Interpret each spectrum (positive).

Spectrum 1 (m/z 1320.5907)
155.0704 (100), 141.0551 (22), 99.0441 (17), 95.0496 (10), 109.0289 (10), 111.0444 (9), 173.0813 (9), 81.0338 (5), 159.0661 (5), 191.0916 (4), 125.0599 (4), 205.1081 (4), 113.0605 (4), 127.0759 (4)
Small ions: 155.0704 C8H11O3+, 141.0551 C7H9O3+, 111.0444 C6H7O2+, 109.0289 C6H5O2+, 99.0441 C5H7O2+, 95.0496 C6H7O+. Formula: undetermined. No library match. Retention time: 4.9 min.

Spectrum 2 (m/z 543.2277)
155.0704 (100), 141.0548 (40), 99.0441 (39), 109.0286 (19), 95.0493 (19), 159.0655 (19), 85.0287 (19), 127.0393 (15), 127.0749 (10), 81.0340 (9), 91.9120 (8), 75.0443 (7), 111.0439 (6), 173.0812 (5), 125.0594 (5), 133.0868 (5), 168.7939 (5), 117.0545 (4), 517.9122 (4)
Tentative composition C22H39O15+. Another ion of the same compound would help confirm this. Confidence 0.64. Retention time: 5.0 min.
Annotated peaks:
  173.0812 = C8H13O4+
  159.0655 = C7H11O4+
  155.0704 = C8H11O3+
  141.0548 = C7H9O3+
  133.0868 = C6H13O3+
  127.0749 = C7H11O2+
  127.0393 = C6H7O3+
  125.0594 = C7H9O2+
  117.0545 = C5H9O3+
  111.0439 = C6H7O2+
  109.0286 = C6H5O2+
  99.0441 = C5H7O2+
  95.0493 = C6H7O+
  85.0287 = C4H5O2+
  81.0340 = C5H5O+
  75.0443 = C3H7O2+

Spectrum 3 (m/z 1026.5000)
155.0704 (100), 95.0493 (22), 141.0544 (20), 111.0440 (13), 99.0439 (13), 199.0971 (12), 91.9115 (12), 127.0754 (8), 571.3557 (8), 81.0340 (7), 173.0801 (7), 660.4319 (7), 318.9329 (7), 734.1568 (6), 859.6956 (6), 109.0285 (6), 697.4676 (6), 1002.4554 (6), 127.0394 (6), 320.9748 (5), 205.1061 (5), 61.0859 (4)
Small ions: 155.0704 C8H11O3+, 127.0754 C7H11O2+, 127.0394 C6H7O3+, 109.0285 C6H5O2+, 95.0493 C6H7O+, 81.0340 C5H5O+. Formula: undetermined. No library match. Retention time: 5.1 min.

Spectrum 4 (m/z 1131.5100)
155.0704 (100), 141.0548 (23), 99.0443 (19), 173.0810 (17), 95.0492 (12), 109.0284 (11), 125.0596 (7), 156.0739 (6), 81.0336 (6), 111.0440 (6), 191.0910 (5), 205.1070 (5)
Small ions: 155.0704 C8H11O3+, 141.0548 C7H9O3+, 111.0440 C6H7O2+, 109.0284 C6H5O2+, 99.0443 C5H7O2+, 95.0492 C6H7O+, 81.0336 C5H5O+. Formula: undetermined. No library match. Retention time: 5.2 min.

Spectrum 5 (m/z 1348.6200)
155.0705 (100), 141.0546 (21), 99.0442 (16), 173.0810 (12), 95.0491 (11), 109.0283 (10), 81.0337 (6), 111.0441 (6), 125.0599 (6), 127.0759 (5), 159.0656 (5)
Small ions: 155.0705 C8H11O3+, 141.0546 C7H9O3+, 127.0759 C7H11O2+, 125.0599 C7H9O2+, 111.0441 C6H7O2+, 109.0283 C6H5O2+, 99.0442 C5H7O2+, 95.0491 C6H7O+, 81.0337 C5H5O+. Formula: undetermined. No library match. Retention time: 5.0 min.

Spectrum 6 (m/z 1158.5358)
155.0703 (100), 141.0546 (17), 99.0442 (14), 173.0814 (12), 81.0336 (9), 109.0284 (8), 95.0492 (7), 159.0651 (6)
Tentative composition C48H88NO30+. Confidence 0.58. Retention time: 5.3 min.
Annotated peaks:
  173.0814 = C8H13O4+
  159.0651 = C7H11O4+
  155.0703 = C8H11O3+
  141.0546 = C7H9O3+
  109.0284 = C6H5O2+
  99.0442 = C5H7O2+
  95.0492 = C6H7O+
  81.0336 = C5H5O+
Candidates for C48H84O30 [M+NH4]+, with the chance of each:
  COCC1OC2OC3C(COC)OC(OC4C(COC)OC(OC5C(COC)OC(OC6C(COC)OC(OC7C(COC)OC(OC1C(O)C2OC)C(OC)C7O)C(OC)C6O)C(OC)C5O)C(OC)C4O)C(OC)C3O 0.30
  COC1C2OC(CO)C(OC3OC(CO)C(OC4OC(CO)C(OC5OC(CO)C(OC6OC(CO)C(OC7OC(CO)C(O2)C(OC)C7OC)C(OC)C6OC)C(OC)C5OC)C(OC)C4OC)C(OC)C3OC)C1OC 0.08
  other 0.62

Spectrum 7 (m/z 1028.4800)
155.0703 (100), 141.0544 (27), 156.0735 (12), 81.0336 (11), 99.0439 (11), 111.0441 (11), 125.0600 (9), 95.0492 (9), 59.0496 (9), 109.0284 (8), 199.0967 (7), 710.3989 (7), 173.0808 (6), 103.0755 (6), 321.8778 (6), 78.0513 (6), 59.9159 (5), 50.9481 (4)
Small ions: 155.0703 C8H11O3+, 125.0600 C7H9O2+, 111.0441 C6H7O2+, 109.0284 C6H5O2+, 103.0755 C5H11O2+, 95.0492 C6H7O+, 81.0336 C5H5O+, 59.0496 C3H7O+. Formula: undetermined. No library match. Retention time: 5.3 min.

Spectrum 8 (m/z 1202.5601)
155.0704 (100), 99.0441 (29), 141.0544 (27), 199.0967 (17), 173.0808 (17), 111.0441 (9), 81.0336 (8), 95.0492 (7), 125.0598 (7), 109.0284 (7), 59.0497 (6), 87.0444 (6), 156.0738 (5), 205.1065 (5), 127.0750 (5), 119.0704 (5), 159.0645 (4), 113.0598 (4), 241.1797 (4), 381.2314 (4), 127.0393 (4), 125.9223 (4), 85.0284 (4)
Small ions: 155.0704 C8H11O3+, 125.0598 C7H9O2+, 111.0441 C6H7O2+, 109.0284 C6H5O2+, 99.0441 C5H7O2+, 95.0492 C6H7O+, 87.0444 C4H7O2+, 81.0336 C5H5O+, 59.0497 C3H7O+. Formula: undetermined. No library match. Retention time: 5.0 min.

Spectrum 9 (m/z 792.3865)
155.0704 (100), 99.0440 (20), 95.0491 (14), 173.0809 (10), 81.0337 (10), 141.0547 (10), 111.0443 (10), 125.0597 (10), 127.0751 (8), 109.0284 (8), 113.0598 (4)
Small ions: 155.0704 C8H11O3+, 141.0547 C7H9O3+, 125.0597 C7H9O2+, 111.0443 C6H7O2+, 109.0284 C6H5O2+, 99.0440 C5H7O2+, 95.0491 C6H7O+, 81.0337 C5H5O+. Formula: undetermined. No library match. Retention time: 5.3 min.

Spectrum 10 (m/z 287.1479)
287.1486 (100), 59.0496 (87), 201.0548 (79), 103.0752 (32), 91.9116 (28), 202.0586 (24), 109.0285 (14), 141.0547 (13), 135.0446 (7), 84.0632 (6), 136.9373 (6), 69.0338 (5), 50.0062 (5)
Tentative composition C17H20NO3+. The selected precursor is its M+1 isotope peak. Confidence 0.68. Retention time: 5.3 min.

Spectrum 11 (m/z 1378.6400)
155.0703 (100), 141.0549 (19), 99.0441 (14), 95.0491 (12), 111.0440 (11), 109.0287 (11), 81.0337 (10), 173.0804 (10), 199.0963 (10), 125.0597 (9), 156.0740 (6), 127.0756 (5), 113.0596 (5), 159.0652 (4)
Small ions: 155.0703 C8H11O3+, 141.0549 C7H9O3+, 125.0597 C7H9O2+, 111.0440 C6H7O2+, 109.0287 C6H5O2+, 99.0441 C5H7O2+, 95.0491 C6H7O+, 81.0337 C5H5O+. Formula: undetermined. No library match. Retention time: 5.2 min.

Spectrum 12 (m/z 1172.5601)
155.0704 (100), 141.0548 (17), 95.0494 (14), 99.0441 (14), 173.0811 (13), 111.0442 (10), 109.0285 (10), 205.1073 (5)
Small ions: 155.0704 C8H11O3+, 141.0548 C7H9O3+, 111.0442 C6H7O2+, 109.0285 C6H5O2+, 99.0441 C5H7O2+, 95.0494 C6H7O+. Formula: undetermined. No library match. Retention time: 4.9 min.

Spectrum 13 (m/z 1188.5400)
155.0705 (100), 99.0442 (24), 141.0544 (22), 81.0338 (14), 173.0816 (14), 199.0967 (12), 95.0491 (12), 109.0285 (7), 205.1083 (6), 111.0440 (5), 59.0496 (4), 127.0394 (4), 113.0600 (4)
Small ions: 155.0705 C8H11O3+, 109.0285 C6H5O2+, 99.0442 C5H7O2+, 95.0491 C6H7O+, 81.0338 C5H5O+. Formula: undetermined. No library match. Retention time: 5.0 min.

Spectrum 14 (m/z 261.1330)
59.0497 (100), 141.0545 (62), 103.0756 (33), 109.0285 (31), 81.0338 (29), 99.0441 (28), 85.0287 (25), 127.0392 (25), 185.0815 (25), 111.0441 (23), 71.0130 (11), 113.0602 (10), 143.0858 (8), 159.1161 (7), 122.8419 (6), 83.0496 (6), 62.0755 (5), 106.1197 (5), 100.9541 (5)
Tentative composition C12H21O6+. Confidence 0.72. Retention time: 5.0 min.
Annotated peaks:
  185.0815 = C9H13O4+ (C3H8O2 lost)
  143.0858 = C11H11+
  141.0545 = C7H9O3+
  127.0392 = C6H7O3+
  113.0602 = C6H9O2+
  111.0441 = C6H7O2+
  109.0285 = C6H5O2+
  103.0756 = C5H11O2+
  99.0441 = C5H7O2+
  85.0287 = C4H5O2+
  83.0496 = C5H7O+
  81.0338 = C5H5O+
  71.0130 = C3H3O2+
  59.0497 = C3H7O+

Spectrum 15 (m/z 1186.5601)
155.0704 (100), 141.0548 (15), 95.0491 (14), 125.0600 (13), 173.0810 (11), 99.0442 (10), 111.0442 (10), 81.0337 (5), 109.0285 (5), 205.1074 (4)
Small ions: 155.0704 C8H11O3+, 141.0548 C7H9O3+, 125.0600 C7H9O2+, 111.0442 C6H7O2+, 109.0285 C6H5O2+, 99.0442 C5H7O2+, 95.0491 C6H7O+, 81.0337 C5H5O+. Formula: undetermined. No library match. Retention time: 5.3 min.

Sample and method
Source: Homo sapiens
Acquired on: Q Exactive
Extract: 80% methanol
Material: saliva
Time: waking
Data set: SEED - Saliva Dataset
Keywords: saliva, human, SEED
